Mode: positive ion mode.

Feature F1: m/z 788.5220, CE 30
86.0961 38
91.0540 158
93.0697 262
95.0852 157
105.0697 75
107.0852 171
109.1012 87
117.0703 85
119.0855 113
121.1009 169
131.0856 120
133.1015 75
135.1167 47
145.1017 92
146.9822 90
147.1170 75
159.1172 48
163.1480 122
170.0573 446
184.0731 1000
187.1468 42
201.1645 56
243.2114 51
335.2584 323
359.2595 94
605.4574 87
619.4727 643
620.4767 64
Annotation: Likely formula C45H74NO8P ([M+H]+, ion C45H75NO8P+). Likely class: Glycerophospholipids. tR 7.4 min.
Fragment ions: 91.0540 C7H7+; 93.0697 C7H9+; 95.0852 C7H11+; 105.0697 C8H9+; 107.0852 C8H11+; 109.1012 C8H13+; 117.0703 C9H9+; 119.0855 C9H11+; 121.1009 C9H13+; 131.0856 C10H11+; 133.1015 C10H13+; 135.1167 C10H15+; 145.1017 C11H13+; 147.1170 C11H15+; 159.1172 C12H15+; 163.1480 C12H19+; 170.0573 C4H13NO4P+; 184.0731 C5H15NO4P+; 187.1468 C14H19+; 335.2584 C21H35O3+; 619.4727 C41H63O4+ (C4H12NO4P lost)
Candidates for C45H74NO8P [M+H]+, with the chance of each: CCC=CCC=CCC=CCC=CCC=CCCCC(=O)OC(COC(=O)CCCCC=CCC=CCC=CCCCCC)COP(=O)(O)OCCN(C)C (0.30); CCC=CCC=CCC=CCC=CCC=CCCCC(=O)OCC(COP(=O)(O)OCCN(C)C)OC(=O)CCCCC=CCC=CCC=CCCCCC (0.20); none of these (0.50)

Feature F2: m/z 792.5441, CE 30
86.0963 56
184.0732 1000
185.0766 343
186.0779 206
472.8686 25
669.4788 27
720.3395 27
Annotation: Best ion formula, uncertain: C45H77NO8P+. tR 7.4 min.

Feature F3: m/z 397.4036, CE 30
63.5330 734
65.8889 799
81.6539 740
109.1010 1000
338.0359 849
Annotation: Best ion formula, uncertain: C26H53O2+. Much of the strong signal is not assigned to this ion. tR 7.6 min.

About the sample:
Source: Caenorhabditis elegans
Mass spectrometer: Thermo Orbitrap ID-X Tribrid
Material: whole worms (day 1 adults)
Method: positive mode lipidomics, C18
Time: day 1 adult
Genotype: wild type
Medium: NGM plates with OP50, 51 mM NaCl
Run details: sample source: C.Elegans tissue
Title: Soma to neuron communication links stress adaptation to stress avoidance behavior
